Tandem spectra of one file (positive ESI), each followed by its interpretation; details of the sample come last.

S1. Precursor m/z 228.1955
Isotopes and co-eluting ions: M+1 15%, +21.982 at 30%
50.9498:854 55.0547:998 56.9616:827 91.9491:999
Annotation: Ion formula probably C13H26NO2+. Some main peaks are unassigned, so the spectrum may be mixed. Eluted at 40 s. Collision energy 53.

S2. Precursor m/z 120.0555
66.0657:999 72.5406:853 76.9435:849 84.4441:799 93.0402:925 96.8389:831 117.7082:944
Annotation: Ion formula probably C6H6N3+. Some main peaks are unassigned, so the spectrum may be mixed. Eluted at 40 s. Collision energy 53.

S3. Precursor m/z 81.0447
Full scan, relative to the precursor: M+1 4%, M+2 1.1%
51.3129:57 53.9979:109 54.0344:999[C3H4N+ loss of HCN] 75.4340:60 78.3912:60 81.0451:378[C4H5N2+ (precursor)]
Annotation: C4H5N2+; most likely C4H4N2 as [M+H]+. No structure assigned. (p = 0.88). Eluted at 43 s. Collision energy 53.
Ranked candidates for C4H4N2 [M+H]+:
- Pyrimidine, c1cncnc1 29%
- Pyridazine, c1ccnnc1 7%
- Pyrazine, c1cnccn1 7%
- something else 57%

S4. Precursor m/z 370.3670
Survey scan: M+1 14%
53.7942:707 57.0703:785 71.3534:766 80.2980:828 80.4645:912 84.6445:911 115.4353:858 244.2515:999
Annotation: Ion formula probably C23H48NO2+. A better scan would help confirm this. Some main peaks are unassigned, so the spectrum may be mixed. Eluted at 43 s. Collision energy 53.

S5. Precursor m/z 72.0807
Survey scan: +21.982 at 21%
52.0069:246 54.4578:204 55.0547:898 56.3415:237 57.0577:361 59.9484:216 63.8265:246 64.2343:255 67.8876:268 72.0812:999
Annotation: Ion formula C4H10N+; adduct and structure open. A better scan would help confirm this. Eluted at 43 s. Collision energy 53.

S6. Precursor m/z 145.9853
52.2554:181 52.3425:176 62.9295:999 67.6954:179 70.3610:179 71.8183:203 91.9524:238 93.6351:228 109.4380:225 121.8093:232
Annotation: Likely inorganic or metal-containing ion. A better scan would help confirm this. (p = 0.78). Eluted at 43 s. Collision energy 53.

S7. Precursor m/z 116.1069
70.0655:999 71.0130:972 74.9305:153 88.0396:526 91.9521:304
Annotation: Ion formula C6H14NO+; adduct and structure open. Some main peaks are unassigned, so the spectrum may be mixed. The spectrum may be mixed. Eluted at 43 s. Collision energy 53.

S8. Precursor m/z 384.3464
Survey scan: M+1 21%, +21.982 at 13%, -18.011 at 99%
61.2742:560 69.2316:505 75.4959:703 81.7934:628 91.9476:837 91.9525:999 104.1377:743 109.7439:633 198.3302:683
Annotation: Ion formula probably C23H46NO3+. Some main peaks are unassigned, so the spectrum may be mixed. Eluted at 44 s. Collision energy 53.

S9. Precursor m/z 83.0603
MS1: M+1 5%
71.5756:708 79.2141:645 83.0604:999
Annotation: Ion formula C4H7N2+; adduct and structure open. A better scan would help confirm this. Some main peaks are unassigned, so the spectrum may be mixed. Eluted at 46 s. Collision energy 53.

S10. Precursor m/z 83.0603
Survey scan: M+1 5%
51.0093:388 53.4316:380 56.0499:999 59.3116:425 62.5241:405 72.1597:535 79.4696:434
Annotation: Ion formula C4H7N2+; adduct and structure open. A better scan would help confirm this. Some main peaks are unassigned, so the spectrum may be mixed. Eluted at 46 s. Collision energy 53.

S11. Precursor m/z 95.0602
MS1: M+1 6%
50.9633:21 54.0343:999[C3H4N+ loss of C2H3N] 56.3324:24 61.3590:21 68.9971:21 69.3465:23
Annotation: Ion formula C5H7N2+; adduct and structure open. (p = 0.98). Eluted at 46 s. Collision energy 53.

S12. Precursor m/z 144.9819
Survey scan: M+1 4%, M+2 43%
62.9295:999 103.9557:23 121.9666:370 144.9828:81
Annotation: Likely inorganic or metal-containing ion. (p = 0.80). Eluted at 47 s. Collision energy 53.

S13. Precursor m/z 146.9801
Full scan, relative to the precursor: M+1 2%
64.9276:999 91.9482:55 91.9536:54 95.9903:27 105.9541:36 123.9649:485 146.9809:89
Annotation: Likely inorganic or metal-containing ion. (p = 0.80). Eluted at 47 s. Collision energy 53.

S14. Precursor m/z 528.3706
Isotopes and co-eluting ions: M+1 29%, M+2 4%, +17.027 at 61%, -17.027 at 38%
54.0099:342 55.0547:999[C4H7+] 121.0656:458[C8H9O+] 165.0908:689[C10H13O2+] 291.1170:391 292.9774:380 511.3470:593[C29H51O5S+ loss of NH3]
Annotation: Ion formula probably C29H54NO5S+. (p = 0.71). Eluted at 47 s. Collision energy 53.

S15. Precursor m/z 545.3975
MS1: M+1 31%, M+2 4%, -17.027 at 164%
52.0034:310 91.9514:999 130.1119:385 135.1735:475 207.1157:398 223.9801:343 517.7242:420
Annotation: Ion formula probably C29H57N2O5S+. This ion alone may not settle the call. Some main peaks are unassigned, so the spectrum may be mixed. Eluted at 47 s. Collision energy 53.

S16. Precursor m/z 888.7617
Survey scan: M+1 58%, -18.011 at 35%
67.0546:999[C5H7+] 69.0701:160[C5H9+] 79.0545:737[C6H7+] 81.0702:544[C6H9+] 91.0546:684[C7H7+] 93.0702:243[C7H9+] 95.0495:362[C6H7O+] 95.0858:212[C7H11+] 105.0700:147[C8H9+] 853.7295:643[C55H97O6+ loss of H2O + NH3]
Annotation: Ion formula probably C55H102NO7+. The call may need more than this one scan. (p = 0.52). Eluted at 50 s. Collision energy 53.

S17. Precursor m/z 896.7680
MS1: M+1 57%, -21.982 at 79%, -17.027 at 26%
65.0390:124[C5H5+] 67.0546:999[C5H7+] 79.0545:536[C6H7+] 81.0701:472[C6H9+] 91.0545:492[C7H7+] 93.0703:157[C7H9+] 95.0493:267[C6H7O+] 95.0859:176[C7H11+] 105.0702:140[C8H9+] 896.7711:634[C57H102NO6+ (precursor)]
Annotation: C57H102NO6+; most likely C57H98O6 as [M+NH4]+. No structure assigned. Class: Glycerolipids. (p = 0.96). Eluted at 50 s. Collision energy 53.

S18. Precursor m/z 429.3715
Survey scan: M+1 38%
55.0547:205[C4H7+] 57.0703:326[C4H9+] 67.0546:380[C5H7+] 79.0544:280[C6H7+] 81.0701:228[C6H9+] 91.0545:573[C7H7+] 121.0652:474[C8H9O+] 137.0965:221[C9H13O+] 165.0915:999[C10H13O2+] 166.0947:225
Annotation: Ion formula probably C29H49O2+. (p = 0.80). Eluted at 53 s. Collision energy 53.

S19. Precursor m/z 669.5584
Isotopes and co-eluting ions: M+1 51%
55.0547:659[C4H7+] 67.0546:955[C5H7+] 79.0545:759[C6H7+] 81.0701:842[C6H9+] 91.0545:999[C7H7+] 93.0702:413[C7H9+] 95.0858:514[C7H11+] 105.0702:732[C8H9+] 369.3524:738[C27H45+] 669.5623:545[C47H73O2+ (precursor)]
Annotation: Ion formula probably C47H73O2+. (p = 0.59). Eluted at 54 s. Collision energy 53.
Ranked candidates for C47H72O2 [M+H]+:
- CC(C=CC1=C(C)CCCC1(C)C)=CC=CC(C)=CC(=O)OC1CCC2(C)C(=CCC3C4CC(C(C)CCCC(C)C)CC4(C)CCC32)C1 39%
- CC(C=CC1=C(C)CCCC1(C)C)=CC=CC(C)=CC(=O)OC1CCC2(C)C(=CCC3C2CCC2(C)C(C(C)CCCC(C)C)CCC32)C1 5%
- something else 56%

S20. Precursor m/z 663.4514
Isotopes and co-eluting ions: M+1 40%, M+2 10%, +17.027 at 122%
57.0704:537[C4H9+] 91.0545:415[C7H7+] 95.0494:231[C6H7O+] 117.0703:164[C9H9+] 152.0624:206[C12H8+•] 251.0472:119[C12H12O4P+] 327.0789:999[C18H16O4P+] 383.1415:414[C22H24O4P+] 607.3928:136[C38H56O4P+ loss of C4H8] 663.4549:944[C42H64O4P+ (precursor)]
Annotation: C42H64O4P+; most likely C42H63O4P as [M+H]+. No structure assigned. Class: Organic phosphoric acids and derivatives. (p = 0.90). Eluted at 54 s. Collision energy 53.
Ranked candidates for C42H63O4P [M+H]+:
- Tris(2,4-di-tert-butylphenyl)phosphate, CC(C)(C)c1ccc(OP(=O)(Oc2ccc(C(C)(C)C)cc2C(C)(C)C)Oc2ccc(C(C)(C)C)cc2C(C)(C)C)c(C(C)(C)C)c1 24%
- tris(3,4-ditert-butylphenyl) phosphate, CC(C)(C)c1ccc(OP(=O)(Oc2ccc(C(C)(C)C)c(C(C)(C)C)c2)Oc2ccc(C(C)(C)C)c(C(C)(C)C)c2)cc1C(C)(C)C 4%
- tris[4-(2,4,4-trimethylpentan-2-yl)phenyl] phosphate, CC(C)(C)CC(C)(C)c1ccc(OP(=O)(Oc2ccc(C(C)(C)CC(C)(C)C)cc2)Oc2ccc(C(C)(C)CC(C)(C)C)cc2)cc1 4%
- tris[2-(2,4,4-trimethylpentan-2-yl)phenyl] phosphate, CC(C)(C)CC(C)(C)c1ccccc1OP(=O)(Oc1ccccc1C(C)(C)CC(C)(C)C)Oc1ccccc1C(C)(C)CC(C)(C)C 3%
- something else 65%

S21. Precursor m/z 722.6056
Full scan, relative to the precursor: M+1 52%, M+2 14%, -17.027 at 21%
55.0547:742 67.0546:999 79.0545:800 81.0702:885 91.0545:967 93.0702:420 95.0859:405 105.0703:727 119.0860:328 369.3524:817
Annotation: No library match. Tentative formulas, best first: C47H80NO4+ 0.60; C40H85NO7P+ 0.31. The first would be C47H76O4 as [M+NH4]+. Assuming C47H80NO4+: fragments: 369.3524 C27H45+, 119.0860 C9H11+, 105.0703 C8H9+, 95.0859 C7H11+, 93.0702 C7H9+, 91.0545 C7H7+, 81.0702 C6H9+, 79.0545 C6H7+, 67.0546 C5H7+, 55.0547 C4H7+. Eluted at 56 s. Collision energy 53.

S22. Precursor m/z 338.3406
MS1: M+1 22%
55.0547:787[C4H7+] 57.0704:339[C4H9+] 67.0546:207[C5H7+] 69.0702:413[C5H9+] 79.0545:141[C6H7+] 81.0701:165[C6H9+] 83.0858:198[C6H11+] 127.0127:327 321.3157:125[C22H41O+ loss of NH3] 338.3425:999[C22H44NO+ (precursor)]
Annotation: Ion formula probably C22H44NO+. (p = 0.89). Eluted at 57 s. Collision energy 53.

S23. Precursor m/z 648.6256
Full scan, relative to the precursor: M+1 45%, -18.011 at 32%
55.0547:537[C4H7+] 56.0500:290[C3H6N+] 67.0420:280 67.0546:309[C5H7+] 79.0544:358[C6H7+] 80.0498:288[C5H6N+] 81.0575:324 82.0654:990[C5H8N+] 264.2694:620[C18H34N+] 630.6211:999[C42H80NO2+ loss of H2O]
Annotation: A weak lead: Cer 42:2;O2, C42H81NO3, [M+H]+. (p = 0.68). Eluted at 57 s. Collision energy 53.

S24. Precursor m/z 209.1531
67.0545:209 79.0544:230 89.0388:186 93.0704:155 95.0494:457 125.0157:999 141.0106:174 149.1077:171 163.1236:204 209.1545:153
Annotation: Ion formula probably C13H21O2+. The spectrum may be mixed. Eluted at 60 s. Collision energy 53.

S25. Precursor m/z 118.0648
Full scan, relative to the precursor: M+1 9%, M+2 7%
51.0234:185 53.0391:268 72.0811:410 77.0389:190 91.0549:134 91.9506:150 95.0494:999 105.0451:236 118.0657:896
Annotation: Ion formula C8H8N+; adduct and structure open. Eluted at 60 s. Collision energy 53.

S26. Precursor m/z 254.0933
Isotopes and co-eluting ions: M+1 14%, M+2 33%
67.0546:433[C5H7+] 111.0444:402[C6H7O2+] 115.0546:391[C9H7+] 125.0158:547[C7H6Cl+] 138.9951:753[C7H4ClO+] 139.0063:482 141.0703:999[C11H9+] 142.0782:947[C11H10+•] 177.0470:917[C11H10Cl+ loss of C2H7NO2] 254.0953:376[C13H17ClNO2+ (precursor)]
Annotation: C13H17ClNO2+; most likely C13H16ClNO2 as [M+H]+. No structure assigned. (p = 0.74). Eluted at 60 s. Collision energy 53.
Ranked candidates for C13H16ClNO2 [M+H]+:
- Cyclohexanone, 2-(2-chlorophenyl)-6-hydroxy-2-(methylamino), CNC1(c2ccccc2Cl)CCCC(O)C1=O 35%
- CNC1(c2ccccc2Cl)CCC(O)CC1=O 12%
- something else 53%

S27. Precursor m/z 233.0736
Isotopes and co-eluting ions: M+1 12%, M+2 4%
91.0545:724[C7H7+] 102.0012:999[C3H4NOS+] 118.0655:477[C8H8N+] 120.0812:473[C8H10N+] 145.0766:818[C9H9N2+ loss of C3H4OS] 173.1080:418[C11H13N2+ loss of COS] 179.0644:394[C9H11N2S+ loss of C3H2O] 191.1186:568 219.1135:767 233.0746:769[C12H13N2OS+ (precursor)]
Annotation: Ion formula probably C12H13N2OS+. This ion alone may not settle the call. (p = 0.81). Eluted at 60 s. Collision energy 53.

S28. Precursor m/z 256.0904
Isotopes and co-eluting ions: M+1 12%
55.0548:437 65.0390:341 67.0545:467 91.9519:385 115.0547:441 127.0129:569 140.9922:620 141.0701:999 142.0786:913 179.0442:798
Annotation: Ion formula probably C13H17ClNO2+. What was isolated is the M+2 isotope of that ion. (p = 0.69). Eluted at 60 s. Collision energy 53.

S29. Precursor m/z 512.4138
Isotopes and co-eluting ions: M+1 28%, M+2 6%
55.0547:65[C4H7+] 56.9348:43 57.0704:481[C4H9+] 71.0858:184[C5H11+] 82.0658:41 89.0599:274[C4H9O2+] 91.9522:71 135.8910:41 495.3919:400[C26H55O8+ loss of NH3] 512.4185:999[C26H58NO8+ (precursor)]
Annotation: Tentatively Dodecylheptaglycol, CCCCCCCCCCCCOCCOCCOCCOCCOCCOCCOCCO or a related isomer (C26H54O8, [M+NH4]+). (p = 0.69). Eluted at 61 s. Collision energy 53.
Ranked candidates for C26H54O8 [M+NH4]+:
- Dodecylheptaglycol, CCCCCCCCCCCCOCCOCCOCCOCCOCCOCCOCCO 69%
- something else 31%

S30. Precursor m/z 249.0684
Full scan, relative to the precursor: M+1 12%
55.0184:999[C3H3O+] 91.0546:822[C7H7+] 95.0494:286[C6H7O+] 104.0169:366[C3H6NOS+] 118.0654:478[C8H8N+] 121.0654:300[C8H9O+] 145.0765:687[C9H9N2+] 180.0486:388[C9H10NOS+ loss of C3H3NO] 197.0752:916 233.0750:339
Annotation: C12H13N2O2S+; most likely C12H12N2O2S as [M+H]+. No structure assigned. A better scan would help confirm this. (p = 0.87). Eluted at 63 s. Collision energy 53.
Ranked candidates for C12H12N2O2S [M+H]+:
- N#Cc1cc2c(nc1SCCC(=O)O)CCC2 42%
- something else 58%

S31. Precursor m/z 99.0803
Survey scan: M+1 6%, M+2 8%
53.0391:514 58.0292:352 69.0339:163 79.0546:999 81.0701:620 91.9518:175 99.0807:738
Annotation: C6H11O+; most likely C6H10O as [M+H]+. No structure assigned. Eluted at 63 s. Collision energy 53.

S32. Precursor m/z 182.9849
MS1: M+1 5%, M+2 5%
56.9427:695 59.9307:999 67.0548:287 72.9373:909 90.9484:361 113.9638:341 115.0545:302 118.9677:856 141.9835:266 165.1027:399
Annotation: Likely inorganic or metal-containing ion. (p = 0.80). Eluted at 64 s. Collision energy 53.

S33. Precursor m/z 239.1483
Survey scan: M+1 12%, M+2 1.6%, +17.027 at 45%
79.0545:177[C6H7+] 89.0600:999[C4H9O2+] 91.9517:152 95.0494:165[C6H7O+] 133.0865:472[C6H13O3+] 141.0707:162 142.0785:186 144.0768:200 179.0459:493 239.1492:255[C10H23O6+ (precursor)]
Annotation: [M+H]+ of C10H22O6; best candidate, uncertain: pentaethylene glycol, OCCOCCOCCOCCOCCO. A better scan would help confirm this. (p = 0.57). Eluted at 64 s. Collision energy 53.
Ranked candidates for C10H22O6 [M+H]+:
- pentaethylene glycol, OCCOCCOCCOCCOCCO 57%
- something else 43%

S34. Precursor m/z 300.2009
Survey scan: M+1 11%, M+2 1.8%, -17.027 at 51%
50.0660:201 89.0599:666[C4H9O2+] 89.8839:207 104.0637:229 130.1331:258 143.0420:235 165.0872:258 192.8886:239 283.1762:999[C12H27O7+ loss of NH3]
Annotation: Ion formula probably C12H30NO7+. (p = 0.62). Eluted at 64 s. Collision energy 53.
Ranked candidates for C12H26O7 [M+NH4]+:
- Hexaethylene glycol, OCCOCCOCCOCCOCCOCCO 30%
- something else 70%

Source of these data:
Sample origin: Rattus norvegicus
Mass spectrometer: Thermo Q Exactive Orbitrap
Study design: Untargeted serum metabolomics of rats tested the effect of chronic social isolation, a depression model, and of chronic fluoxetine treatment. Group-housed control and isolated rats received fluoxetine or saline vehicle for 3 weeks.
Sample metadata: treatment: vehicle (saline); health: control (group housed); material: serum; time: 3 weeks treatment; group: Control
Project: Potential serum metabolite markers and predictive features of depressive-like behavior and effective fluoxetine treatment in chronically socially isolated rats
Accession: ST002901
